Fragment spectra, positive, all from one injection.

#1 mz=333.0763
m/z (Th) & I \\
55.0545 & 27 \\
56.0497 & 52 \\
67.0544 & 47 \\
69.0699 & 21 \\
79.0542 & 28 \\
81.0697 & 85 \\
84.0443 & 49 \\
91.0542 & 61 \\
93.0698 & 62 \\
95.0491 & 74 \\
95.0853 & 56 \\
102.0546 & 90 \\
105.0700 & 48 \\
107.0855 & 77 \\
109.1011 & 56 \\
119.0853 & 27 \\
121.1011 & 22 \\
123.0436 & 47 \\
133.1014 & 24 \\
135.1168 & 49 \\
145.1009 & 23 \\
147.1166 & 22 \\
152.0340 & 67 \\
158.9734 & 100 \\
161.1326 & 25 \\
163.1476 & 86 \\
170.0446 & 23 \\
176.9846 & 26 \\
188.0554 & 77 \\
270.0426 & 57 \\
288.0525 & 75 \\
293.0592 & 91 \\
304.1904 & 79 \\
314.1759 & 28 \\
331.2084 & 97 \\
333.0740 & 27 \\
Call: Best ion formula, uncertain: C20H13O5+. The call may need more than this one scan. Retention 566 s.

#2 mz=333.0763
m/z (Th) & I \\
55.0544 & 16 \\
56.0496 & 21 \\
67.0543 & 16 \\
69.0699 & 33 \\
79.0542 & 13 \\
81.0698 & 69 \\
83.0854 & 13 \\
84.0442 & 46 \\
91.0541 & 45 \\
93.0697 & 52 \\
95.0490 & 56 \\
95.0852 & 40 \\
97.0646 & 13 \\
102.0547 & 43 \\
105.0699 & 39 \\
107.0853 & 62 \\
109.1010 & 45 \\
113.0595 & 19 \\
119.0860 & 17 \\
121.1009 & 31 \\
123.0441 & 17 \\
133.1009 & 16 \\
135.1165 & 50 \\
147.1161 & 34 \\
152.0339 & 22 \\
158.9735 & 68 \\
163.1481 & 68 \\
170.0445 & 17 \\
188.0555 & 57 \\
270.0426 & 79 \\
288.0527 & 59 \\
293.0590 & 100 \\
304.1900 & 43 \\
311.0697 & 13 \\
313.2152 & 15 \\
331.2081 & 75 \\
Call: Best ion formula, uncertain: C20H13O5+. The call may need more than this one scan. Much of the strong signal is not assigned to this ion. Retention 567 s.

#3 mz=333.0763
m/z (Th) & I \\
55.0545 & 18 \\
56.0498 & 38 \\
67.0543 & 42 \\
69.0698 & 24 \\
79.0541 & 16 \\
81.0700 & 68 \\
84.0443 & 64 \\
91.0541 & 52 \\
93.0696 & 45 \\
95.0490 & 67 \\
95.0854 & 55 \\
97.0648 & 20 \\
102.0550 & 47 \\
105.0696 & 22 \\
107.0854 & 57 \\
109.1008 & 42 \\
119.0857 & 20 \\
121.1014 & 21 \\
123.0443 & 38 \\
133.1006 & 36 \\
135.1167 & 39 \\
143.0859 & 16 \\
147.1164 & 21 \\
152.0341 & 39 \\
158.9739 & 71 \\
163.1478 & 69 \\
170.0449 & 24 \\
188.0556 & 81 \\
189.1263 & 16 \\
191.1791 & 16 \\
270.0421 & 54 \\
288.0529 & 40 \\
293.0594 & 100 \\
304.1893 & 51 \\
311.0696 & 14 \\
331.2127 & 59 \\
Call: Best ion formula, uncertain: C20H13O5+. The call may need more than this one scan. Retention 567 s.

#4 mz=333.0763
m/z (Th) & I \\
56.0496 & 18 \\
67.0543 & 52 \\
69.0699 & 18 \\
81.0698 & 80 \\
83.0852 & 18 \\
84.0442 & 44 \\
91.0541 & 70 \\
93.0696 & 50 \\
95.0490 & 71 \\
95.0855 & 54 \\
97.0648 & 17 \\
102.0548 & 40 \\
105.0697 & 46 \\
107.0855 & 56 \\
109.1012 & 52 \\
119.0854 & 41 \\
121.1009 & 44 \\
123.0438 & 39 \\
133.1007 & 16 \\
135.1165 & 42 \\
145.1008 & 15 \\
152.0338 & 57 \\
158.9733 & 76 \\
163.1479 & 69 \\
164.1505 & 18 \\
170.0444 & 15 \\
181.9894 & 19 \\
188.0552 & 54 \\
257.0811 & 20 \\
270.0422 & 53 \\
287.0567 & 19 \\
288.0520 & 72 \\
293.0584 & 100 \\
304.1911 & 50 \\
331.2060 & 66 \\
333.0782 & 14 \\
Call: Best ion formula, uncertain: C20H13O5+. The call may need more than this one scan. Retention 567 s.

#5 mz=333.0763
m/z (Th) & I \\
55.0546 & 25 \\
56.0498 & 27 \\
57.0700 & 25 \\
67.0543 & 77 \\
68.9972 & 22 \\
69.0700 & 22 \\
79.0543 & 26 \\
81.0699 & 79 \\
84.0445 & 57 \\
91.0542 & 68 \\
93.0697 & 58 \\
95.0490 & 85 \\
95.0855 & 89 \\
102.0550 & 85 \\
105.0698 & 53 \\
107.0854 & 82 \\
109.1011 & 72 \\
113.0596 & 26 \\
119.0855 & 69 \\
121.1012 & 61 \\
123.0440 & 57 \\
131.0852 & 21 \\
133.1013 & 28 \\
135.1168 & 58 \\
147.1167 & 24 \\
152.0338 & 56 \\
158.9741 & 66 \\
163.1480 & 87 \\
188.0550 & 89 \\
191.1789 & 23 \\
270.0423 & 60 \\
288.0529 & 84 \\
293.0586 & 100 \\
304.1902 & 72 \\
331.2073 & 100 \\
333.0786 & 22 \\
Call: Best ion formula, uncertain: C20H13O5+. The call may need more than this one scan. Retention 567 s.

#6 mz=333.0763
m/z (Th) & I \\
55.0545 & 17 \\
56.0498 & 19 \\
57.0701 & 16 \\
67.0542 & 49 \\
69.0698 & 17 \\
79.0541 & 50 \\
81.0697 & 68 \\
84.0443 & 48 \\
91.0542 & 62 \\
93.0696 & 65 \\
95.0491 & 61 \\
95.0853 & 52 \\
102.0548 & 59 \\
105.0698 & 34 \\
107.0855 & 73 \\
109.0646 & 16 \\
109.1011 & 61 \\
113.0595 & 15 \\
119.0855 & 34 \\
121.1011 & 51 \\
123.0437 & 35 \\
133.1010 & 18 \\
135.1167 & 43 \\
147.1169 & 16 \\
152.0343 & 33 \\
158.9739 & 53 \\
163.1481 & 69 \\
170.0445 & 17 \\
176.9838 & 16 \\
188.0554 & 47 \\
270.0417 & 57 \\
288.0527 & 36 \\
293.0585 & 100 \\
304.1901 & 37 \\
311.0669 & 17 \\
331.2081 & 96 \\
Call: Best ion formula, uncertain: C20H13O5+. The call may need more than this one scan. Retention 567 s.

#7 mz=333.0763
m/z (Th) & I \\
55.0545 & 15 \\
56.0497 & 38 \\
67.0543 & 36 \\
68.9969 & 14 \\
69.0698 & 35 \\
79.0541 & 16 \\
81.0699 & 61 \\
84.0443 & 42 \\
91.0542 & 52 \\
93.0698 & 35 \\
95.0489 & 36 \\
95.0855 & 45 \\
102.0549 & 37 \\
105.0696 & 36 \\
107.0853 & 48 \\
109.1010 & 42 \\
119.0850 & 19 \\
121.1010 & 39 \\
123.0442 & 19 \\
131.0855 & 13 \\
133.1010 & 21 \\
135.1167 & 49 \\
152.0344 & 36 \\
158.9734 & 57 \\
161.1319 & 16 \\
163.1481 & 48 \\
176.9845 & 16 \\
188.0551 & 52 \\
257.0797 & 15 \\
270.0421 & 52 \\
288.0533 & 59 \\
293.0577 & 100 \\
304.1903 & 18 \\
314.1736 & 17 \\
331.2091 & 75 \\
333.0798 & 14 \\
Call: Best ion formula, uncertain: C20H13O5+. The call may need more than this one scan. Retention 568 s.

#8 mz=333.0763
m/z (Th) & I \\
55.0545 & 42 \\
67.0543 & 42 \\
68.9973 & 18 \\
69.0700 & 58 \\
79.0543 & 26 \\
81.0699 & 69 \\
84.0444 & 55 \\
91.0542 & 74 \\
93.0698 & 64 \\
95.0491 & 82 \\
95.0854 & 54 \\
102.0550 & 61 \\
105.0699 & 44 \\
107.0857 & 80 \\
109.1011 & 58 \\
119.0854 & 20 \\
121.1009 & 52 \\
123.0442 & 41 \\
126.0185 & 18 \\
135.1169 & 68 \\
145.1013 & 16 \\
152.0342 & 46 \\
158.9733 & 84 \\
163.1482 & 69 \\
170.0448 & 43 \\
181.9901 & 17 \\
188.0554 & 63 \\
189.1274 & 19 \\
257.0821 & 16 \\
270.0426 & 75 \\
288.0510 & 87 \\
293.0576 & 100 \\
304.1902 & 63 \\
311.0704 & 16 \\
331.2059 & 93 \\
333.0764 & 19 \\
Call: Best ion formula, uncertain: C20H13O5+. The call may need more than this one scan. Retention 568 s.

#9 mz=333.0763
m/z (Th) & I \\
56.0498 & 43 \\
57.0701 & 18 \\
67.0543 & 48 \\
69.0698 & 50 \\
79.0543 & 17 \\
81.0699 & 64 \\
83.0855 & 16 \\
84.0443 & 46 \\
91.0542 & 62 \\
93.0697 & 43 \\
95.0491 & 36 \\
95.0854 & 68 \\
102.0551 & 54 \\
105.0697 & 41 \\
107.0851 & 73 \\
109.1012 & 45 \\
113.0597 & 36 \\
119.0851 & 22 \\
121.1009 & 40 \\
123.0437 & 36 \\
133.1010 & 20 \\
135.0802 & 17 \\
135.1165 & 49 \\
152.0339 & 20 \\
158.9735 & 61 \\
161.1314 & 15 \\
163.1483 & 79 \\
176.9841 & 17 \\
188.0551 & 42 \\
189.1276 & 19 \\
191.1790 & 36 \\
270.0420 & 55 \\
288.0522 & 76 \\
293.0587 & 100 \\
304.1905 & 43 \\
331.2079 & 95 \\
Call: Best ion formula, uncertain: C20H13O5+. The call may need more than this one scan. Retention 568 s.

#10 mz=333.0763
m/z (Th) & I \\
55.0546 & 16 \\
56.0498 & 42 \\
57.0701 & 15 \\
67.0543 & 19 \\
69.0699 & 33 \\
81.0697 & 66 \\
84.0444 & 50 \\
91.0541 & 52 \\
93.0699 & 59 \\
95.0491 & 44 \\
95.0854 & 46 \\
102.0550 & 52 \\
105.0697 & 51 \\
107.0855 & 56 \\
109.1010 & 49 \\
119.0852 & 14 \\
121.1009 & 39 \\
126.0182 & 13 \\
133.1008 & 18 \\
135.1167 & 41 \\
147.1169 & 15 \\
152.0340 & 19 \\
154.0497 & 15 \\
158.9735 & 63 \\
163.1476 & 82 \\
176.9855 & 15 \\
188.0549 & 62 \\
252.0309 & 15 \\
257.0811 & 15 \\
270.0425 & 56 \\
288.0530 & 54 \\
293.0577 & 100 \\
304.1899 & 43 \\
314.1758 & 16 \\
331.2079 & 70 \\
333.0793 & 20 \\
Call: Best ion formula, uncertain: C20H13O5+. The call may need more than this one scan. Retention 568 s.

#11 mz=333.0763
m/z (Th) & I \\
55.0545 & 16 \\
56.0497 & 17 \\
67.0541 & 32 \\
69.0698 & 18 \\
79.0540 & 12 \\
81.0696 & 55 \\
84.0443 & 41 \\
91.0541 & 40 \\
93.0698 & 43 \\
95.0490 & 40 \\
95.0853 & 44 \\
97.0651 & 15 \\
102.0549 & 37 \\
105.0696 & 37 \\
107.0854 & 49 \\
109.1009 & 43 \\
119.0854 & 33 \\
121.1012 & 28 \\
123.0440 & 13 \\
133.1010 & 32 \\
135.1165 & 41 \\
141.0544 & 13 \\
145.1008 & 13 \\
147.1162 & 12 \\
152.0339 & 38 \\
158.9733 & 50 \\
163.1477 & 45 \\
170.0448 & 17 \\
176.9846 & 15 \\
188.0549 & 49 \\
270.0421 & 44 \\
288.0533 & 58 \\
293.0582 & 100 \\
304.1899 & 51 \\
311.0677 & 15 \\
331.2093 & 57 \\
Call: Best ion formula, uncertain: C20H13O5+. The call may need more than this one scan. Retention 568 s.

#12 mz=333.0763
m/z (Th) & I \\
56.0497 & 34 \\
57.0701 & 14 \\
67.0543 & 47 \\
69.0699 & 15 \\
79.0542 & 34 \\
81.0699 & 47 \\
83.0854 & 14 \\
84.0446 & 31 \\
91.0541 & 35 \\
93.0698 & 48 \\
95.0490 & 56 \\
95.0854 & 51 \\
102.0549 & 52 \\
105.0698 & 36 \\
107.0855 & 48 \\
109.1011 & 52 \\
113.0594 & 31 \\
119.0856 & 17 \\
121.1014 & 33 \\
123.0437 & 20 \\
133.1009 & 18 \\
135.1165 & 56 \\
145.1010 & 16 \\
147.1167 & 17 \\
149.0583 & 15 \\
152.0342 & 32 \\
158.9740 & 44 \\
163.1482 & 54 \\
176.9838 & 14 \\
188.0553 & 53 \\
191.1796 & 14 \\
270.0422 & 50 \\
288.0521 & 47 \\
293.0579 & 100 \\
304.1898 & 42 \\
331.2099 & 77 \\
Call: Best ion formula, uncertain: C20H13O5+. The call may need more than this one scan. Retention 569 s.

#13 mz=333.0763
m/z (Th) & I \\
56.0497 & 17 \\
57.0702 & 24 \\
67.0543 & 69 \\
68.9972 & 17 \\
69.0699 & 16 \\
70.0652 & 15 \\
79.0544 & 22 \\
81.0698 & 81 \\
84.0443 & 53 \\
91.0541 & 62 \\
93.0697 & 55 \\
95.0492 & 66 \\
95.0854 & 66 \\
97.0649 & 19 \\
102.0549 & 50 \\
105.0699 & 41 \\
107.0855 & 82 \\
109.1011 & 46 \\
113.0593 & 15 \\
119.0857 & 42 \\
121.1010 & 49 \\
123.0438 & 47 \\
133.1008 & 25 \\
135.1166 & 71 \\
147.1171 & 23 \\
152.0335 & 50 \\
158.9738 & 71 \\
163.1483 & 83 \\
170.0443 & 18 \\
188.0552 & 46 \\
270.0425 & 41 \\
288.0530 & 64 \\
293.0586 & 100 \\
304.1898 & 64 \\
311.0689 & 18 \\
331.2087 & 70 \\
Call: Small ions: 121.1010 C9H13+, 119.0857 C9H11+, 109.1011 C8H13+, 107.0855 C8H11+, 105.0699 C8H9+, 102.0549 C4H8NO2+, 97.0649 C6H9O+, 95.0854 C7H11+, 95.0492 C6H7O+, 93.0697 C7H9+, 91.0541 C7H7+, 84.0443 C4H6NO+, 81.0698 C6H9+, 79.0544 C6H7+, 70.0652 C4H8N+, 69.0699 C5H9+, 67.0543 C5H7+, 57.0702 C4H9+, 56.0497 C3H6N+. No confident formula. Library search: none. Retention 569 s.

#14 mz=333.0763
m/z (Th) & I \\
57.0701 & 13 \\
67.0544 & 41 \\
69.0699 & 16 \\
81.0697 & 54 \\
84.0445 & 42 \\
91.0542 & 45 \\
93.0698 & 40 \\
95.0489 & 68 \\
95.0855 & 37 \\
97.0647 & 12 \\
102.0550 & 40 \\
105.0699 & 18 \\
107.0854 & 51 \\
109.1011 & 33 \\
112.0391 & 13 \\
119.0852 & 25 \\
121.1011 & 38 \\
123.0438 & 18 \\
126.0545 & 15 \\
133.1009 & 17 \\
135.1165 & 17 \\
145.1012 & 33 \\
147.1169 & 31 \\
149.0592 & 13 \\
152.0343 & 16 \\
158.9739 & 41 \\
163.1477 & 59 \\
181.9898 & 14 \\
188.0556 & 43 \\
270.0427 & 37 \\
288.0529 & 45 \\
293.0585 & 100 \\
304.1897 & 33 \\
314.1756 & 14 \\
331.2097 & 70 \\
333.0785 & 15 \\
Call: Best ion formula, uncertain: C20H13O5+. The call may need more than this one scan. Retention 569 s.

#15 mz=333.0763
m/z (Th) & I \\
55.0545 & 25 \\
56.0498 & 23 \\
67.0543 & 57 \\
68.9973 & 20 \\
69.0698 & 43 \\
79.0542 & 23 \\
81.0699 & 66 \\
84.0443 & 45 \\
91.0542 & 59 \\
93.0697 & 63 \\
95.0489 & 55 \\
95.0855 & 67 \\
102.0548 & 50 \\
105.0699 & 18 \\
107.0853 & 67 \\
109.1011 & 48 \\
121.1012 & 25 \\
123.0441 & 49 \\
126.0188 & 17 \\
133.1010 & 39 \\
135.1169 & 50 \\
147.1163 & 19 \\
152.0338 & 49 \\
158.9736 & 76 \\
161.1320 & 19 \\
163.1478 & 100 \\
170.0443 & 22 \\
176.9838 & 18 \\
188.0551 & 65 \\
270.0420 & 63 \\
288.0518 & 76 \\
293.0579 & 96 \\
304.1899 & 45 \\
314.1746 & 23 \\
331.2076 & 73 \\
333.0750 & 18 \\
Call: Best ion formula, uncertain: C20H13O5+. The call may need more than this one scan. Retention 569 s.

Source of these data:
Species named by the depositors: Alternaria
MS platform: Q Exactive
Preparation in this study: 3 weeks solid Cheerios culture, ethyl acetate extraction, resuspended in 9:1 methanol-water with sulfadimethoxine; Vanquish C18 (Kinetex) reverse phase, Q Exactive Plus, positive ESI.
Run details: extract: ethyl acetate; method: C18 reverse phase, positive ESI, Q Exactive
Title: Chemical and Genetic Fungal Diversity
